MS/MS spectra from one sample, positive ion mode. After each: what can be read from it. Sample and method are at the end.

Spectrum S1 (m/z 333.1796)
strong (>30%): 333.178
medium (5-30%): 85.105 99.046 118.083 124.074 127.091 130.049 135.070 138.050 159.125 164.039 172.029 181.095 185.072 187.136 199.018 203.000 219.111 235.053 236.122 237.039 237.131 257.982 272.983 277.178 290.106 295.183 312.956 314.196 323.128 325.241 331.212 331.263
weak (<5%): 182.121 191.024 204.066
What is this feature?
Tentative composition C16H26N2NaO4+. This scan alone may not settle the call. Eluted at 3.6 min.

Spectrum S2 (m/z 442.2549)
strong (>30%): 116.070 [C5H10NO2+] 200.126 [C10H18NO3+] 215.140 [C10H19N2O3+] 228.121 327.191 [C16H27N2O5+]
medium (5-30%): 107.089 115.047 153.103 [C8H13N2O+] 153.138 [C9H17N2+] 154.085 [C8H12NO2+] 184.141 190.029 197.129 [C10H17N2O2+] 204.120 211.140 229.099 229.158 [C16H21O+] 278.195 [C13H28NO5+] 301.178 314.661 324.223 325.110 326.220 328.191 341.196 [C18H29O6+] 351.134 375.039 393.227 394.697 398.676 403.221 433.164 434.324 439.286 440.288 442.259 [C21H36N3O7+ precursor]
Best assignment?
Tentatively COC(=O)CCC(=O)NC(CC(C)C)C(=O)NC(C(=O)N1CCCC1C(=O)O)C(C)C or a related isomer (C21H35N3O7, [M+H]+). Class: Carboxylic acids and derivatives. This scan alone may not settle the call. Eluted at 3.4 min.
Chance of each structure for C21H35N3O7 [M+H]+: COC(=O)CCC(=O)NC(CC(C)C)C(=O)NC(C(=O)N1CCCC1C(=O)O)C(C)C (9%); CC(C)CC(NC(=O)CCCC(=O)O)C(=O)NC(C(=O)N1CCCC1C(=O)O)C(C)C (in silico) (3%); none of these (88%)

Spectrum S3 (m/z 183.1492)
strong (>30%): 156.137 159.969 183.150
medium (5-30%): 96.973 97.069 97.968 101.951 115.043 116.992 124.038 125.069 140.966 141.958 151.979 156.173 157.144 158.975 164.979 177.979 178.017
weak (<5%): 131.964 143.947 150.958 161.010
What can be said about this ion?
Tentative composition C10H19N2O+. Eluted at 3.5 min.

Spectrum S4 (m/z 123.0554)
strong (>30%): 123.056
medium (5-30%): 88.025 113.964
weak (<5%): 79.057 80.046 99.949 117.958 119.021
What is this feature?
Tentative composition C6H7N2O+. This scan alone may not settle the call. Eluted at 3.6 min.

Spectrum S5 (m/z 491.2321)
strong (>30%): 136.076 [C8H10NO+] 201.107 [C9H17N2OS+] 263.137 376.173 491.234 [C24H35N4O5S+ precursor]
medium (5-30%): 86.096 [C5H12N+] 104.057 173.119 [C9H17O3+] 185.162 186.102 [C11H12N3+] 192.941 215.136 225.013 229.102 235.127 237.815 242.937 248.133 [C11H22NO3S+] 253.980 272.956 283.091 [C16H15N2OS+] 319.025 321.222 357.227 360.189 [C19H26N3O4+] 376.137 [C23H22NO2S+] 378.166 391.188 393.253 [C20H33N4O4+] 421.130 429.176 430.996 448.129 448.959 454.181 475.242
What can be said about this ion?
Tentative composition C24H35N4O5S+. This scan alone may not settle the call. Eluted at 3.4 min.
Chance of each structure for C24H34N4O5S [M+H]+: CSCCC(N)C(=O)N1CCCC1C(=O)NC(Cc1ccccc1)C(=O)N1CCCC1C(=O)O (in silico) (8%); CSCCC(NC(=O)C1CCCN1)C(=O)NC(Cc1ccccc1)C(=O)N1CCCC1C(=O)O (in silico) (3%); none of these (89%)

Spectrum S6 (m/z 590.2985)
strong (>30%): 213.123 [C10H17N2O3+] 590.305 [C29H44N5O6S+ precursor]
medium (5-30%): 120.082 [C8H10N+] 127.041 129.065 [C5H9N2O2+] 201.120 203.122 [C9H19N2OS+] 214.127 215.123 [C10H19N2OS+] 231.114 245.130 360.195 385.144 428.928 451.274 458.655 460.742 482.503 511.024 528.252 [C28H38N3O5S+] 587.329
weak (<5%): 116.067 185.170 202.050 231.085 246.130 253.117 [C12H17N2O4+] 257.083 342.113 383.083 390.148 [C19H24N3O4S+] 437.659 447.229 475.211 496.285 582.646
Annotation?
Ion C29H44N5O6S+, likely [M+H]+ of C29H43N5O6S; structure open. This scan alone may not settle the call. Eluted at 3.6 min.
Chance of each structure for C29H43N5O6S [M+H]+: CSCCC(NC(=O)C(N)C(C)C)C(=O)NC(Cc1ccccc1)C(=O)N1CCCC1C(=O)N1CCCC1C(=O)O (in silico) (16%); none of these (84%)

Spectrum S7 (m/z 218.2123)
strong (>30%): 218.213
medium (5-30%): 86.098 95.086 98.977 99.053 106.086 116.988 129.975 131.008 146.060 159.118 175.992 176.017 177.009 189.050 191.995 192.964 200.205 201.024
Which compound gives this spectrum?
Ion formula C12H28NO2+; adduct and structure open. This scan alone may not settle the call. Eluted at 3.5 min.

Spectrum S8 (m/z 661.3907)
strong (>30%): 215.139 [C10H19N2O3+] 302.167 661.393 [C33H53N6O8+ precursor]
medium (5-30%): 86.098 120.081 [C8H10N+] 187.106 219.087 233.168 234.167 261.160 [C15H21N2O2+] 309.162 316.219 363.088 365.188 447.261 448.265 542.773 583.314 [C31H43N4O7+] 658.376
weak (<5%): 179.048 [C13H7O+] 200.132 204.107 [C6H14N5O3+] 229.118 235.156 275.167 350.776 370.207 [C16H28N5O5+] 383.013 405.894 409.998 474.548 512.295 525.216 540.940 570.260 658.302
What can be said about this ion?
Ion C33H53N6O8+, likely [M+H]+ of C33H52N6O8; structure open. Class: Polypeptides. This scan alone may not settle the call. Eluted at 3.4 min.
Chance of each structure for C33H52N6O8 [M+H]+: CC(C)CC(NC(=O)C(N)Cc1ccccc1)C(=O)NC(C(=O)NC(CO)C(=O)N1CCCC1C(=O)NC(C(=O)O)C(C)C)C(C)C (in silico) (7%); CCC(C)C(NC(=O)C(N)Cc1ccccc1)C(=O)NC(C(=O)NC(CO)C(=O)N1CCCC1C(=O)NC(C(=O)O)C(C)C)C(C)C (in silico) (4%); none of these (89%)

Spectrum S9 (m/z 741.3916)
strong (>30%): 741.392 [C36H53N8O9+ precursor]
medium (5-30%): 125.073 185.129 [C9H17N2O2+] 187.108 [C8H15N2O3+] 256.143 [C15H18N3O+] 274.133 284.141 371.169 372.179 555.291 557.279
weak (<5%): 145.061 [C5H9N2O3+] 159.092 [C10H11N2+] 185.094 [C8H13N2O3+] 224.095 239.143 [C17H19O+] 254.110 [C6H16N5O6+] 275.146 282.183 296.822 301.163 313.150 353.165 465.265 527.291 528.300 537.290 556.286 557.201 [C25H29N6O9+] 558.266 559.277 580.542 642.630 670.375 738.371 738.441
What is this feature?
Ion C36H53N8O9+, likely [M+H]+ of C36H52N8O9; structure open. This scan alone may not settle the call. Eluted at 3.4 min.

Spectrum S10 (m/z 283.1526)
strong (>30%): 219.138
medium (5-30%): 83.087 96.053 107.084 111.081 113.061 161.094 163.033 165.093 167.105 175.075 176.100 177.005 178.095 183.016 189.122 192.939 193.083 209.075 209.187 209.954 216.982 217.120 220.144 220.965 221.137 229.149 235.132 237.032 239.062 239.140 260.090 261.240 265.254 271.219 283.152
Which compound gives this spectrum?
Tentative composition C15H23O5+. Some main peaks are unassigned, so the spectrum may be mixed. Eluted at 3.3 min.

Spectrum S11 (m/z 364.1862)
strong (>30%): 336.189 [C17H26N3O4+] 364.187 [C18H26N3O5+ precursor]
medium (5-30%): 96.081 [C6H10N+] 116.069 180.104 [C10H14NO2+] 193.129 207.114 [C11H15N2O2+] 221.129 [C12H17N2O2+] 223.144 [C12H19N2O2+] 267.137 293.201 305.098 315.133 [C17H19N2O4+] 317.174 318.174 328.678 332.174 337.208 339.218 343.233 358.140 362.668
weak (<5%): 87.103 110.059 [C6H8NO+] 133.086 188.041 211.141 229.169 [C15H21N2+] 231.086 234.061 275.032 292.192 [C17H26NO3+] 303.138 309.205 335.071 348.152 [C17H22N3O5+]
Annotation?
Tentative composition C18H26N3O5+. This scan alone may not settle the call. Eluted at 3.6 min.

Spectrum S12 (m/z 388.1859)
strong (>30%): 116.071 [C5H10NO2+] 245.127 [C14H17N2O2+]
medium (5-30%): 98.061 [C5H8NO+] 99.066 99.083 117.074 120.970 126.055 [C6H8NO2+] 136.076 [C8H10NO+] 174.124 [C7H16N3O2+] 176.142 [C12H18N+] 181.108 [C7H17O5+] 209.035 213.118 216.103 [C13H14NO2+] 227.092 [C11H15O5+] 229.164 232.007 239.072 [C15H11O3+] 245.092 [C13H13N2O3+] 246.089 273.122 [C15H17N2O3+] 274.126 303.167 [C17H23N2O3+] 304.174 310.925 334.207 348.291 360.189 [C19H26N3O4+] 363.247 365.039 365.990 369.137 377.099 386.025 388.184 [C20H26N3O5+ precursor]
Annotation?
Ion C20H26N3O5+, likely [M+H]+ of C20H25N3O5; structure open. Class: Carboxylic acids and derivatives. This scan alone may not settle the call. Eluted at 3.3 min.
Chance of each structure for C20H25N3O5 [M+H]+: O=CN1CCCC1C(=O)NC(Cc1ccccc1)C(=O)N1CCCC1C(=O)O (in silico) (18%); none of these (82%)

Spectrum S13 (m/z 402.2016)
strong (>30%): 112.076 [C6H10NO+] 116.072 [C5H10NO2+] 140.070 [C7H10NO2+] 259.143 [C15H19N2O2+] 287.140 [C16H19N2O3+]
medium (5-30%): 102.092 [C5H12NO+] 118.086 [C5H12NO2+] 124.039 [C6H6NO2+] 127.112 [C8H15O+] 132.100 [C6H14NO2+] 173.098 194.135 195.127 196.097 [C10H14NO3+] 202.092 206.116 [C12H16NO2+] 213.115 215.122 217.132 [C13H17N2O+] 230.953 238.082 [C10H12N3O4+] 260.135 285.180 288.144 292.184 305.027 313.132 [C21H17N2O+] 315.104 319.190 [C19H27O4+] 323.148 329.199 337.154 [C20H21N2O3+] 342.176 399.207 399.661 402.202 [C21H28N3O5+ precursor]
Annotation?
Ion C21H28N3O5+, likely [M+H]+ of C21H27N3O5; structure open. This scan alone may not settle the call. Eluted at 3.4 min.

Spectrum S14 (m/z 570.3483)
strong (>30%): 215.138 [C10H19N2O3+] 243.132 455.282 [C22H39N4O6+] 526.503 570.351 [C27H48N5O8+ precursor]
medium (5-30%): 86.098 102.057 [C4H8NO2+] 116.071 [C5H10NO2+] 120.078 [C3H10N3O2+] 152.106 [C9H14NO+] 213.157 215.105 231.112 [C13H15N2O2+] 272.940 282.060 285.092 [C20H13O2+] 297.192 305.009 308.101 328.235 337.068 356.218 [C17H30N3O5+] 365.018 367.209 415.219 [C18H31N4O7+] 427.308 428.175 [C17H26N5O8+] 433.946 436.691 465.144 491.099 497.740 527.009 528.498 567.512 568.287
Best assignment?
Ion C27H48N5O8+, likely [M+H]+ of C27H47N5O8; structure open. This scan alone may not settle the call. Eluted at 3.4 min.

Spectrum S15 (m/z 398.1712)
strong (>30%): 227.118 [C14H15N2O+] 255.113 [C15H15N2O2+] 283.107 [C16H15N2O3+] 398.172 [C21H24N3O5+ precursor]
medium (5-30%): 158.061 [C10H8NO+] 209.109 [C14H13N2+] 213.123 [C10H17N2O3+] 256.118 284.111
weak (<5%): 167.070 177.062 193.035 210.066 214.127 228.112 [C13H14N3O+] 229.158 285.057 315.155 337.214 339.171 359.162 376.651 379.174 396.147
What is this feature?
Ion C21H24N3O5+, likely [M+H]+ of C21H23N3O5; structure open. Eluted at 3.6 min.
Chance of each structure for C21H23N3O5 [M+H]+: O=C(Cc1c[nH]c2ccccc12)C(=O)N1CCCC1C(=O)N1CCCC1C(=O)O (in silico) (21%); none of these (79%)

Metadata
Sample origin: Mus musculus
MS platform: maXis
This injection: treatment: high-fat diet; material: feces; genotype: wild type; health: NASH, obesity, HCC; extract: ethanol-water (9:1); antibiotics: none; method: reverse phase C18, ESI positive, maXis Impact HD; time: 11 months; strain: C57Bl/6
Study: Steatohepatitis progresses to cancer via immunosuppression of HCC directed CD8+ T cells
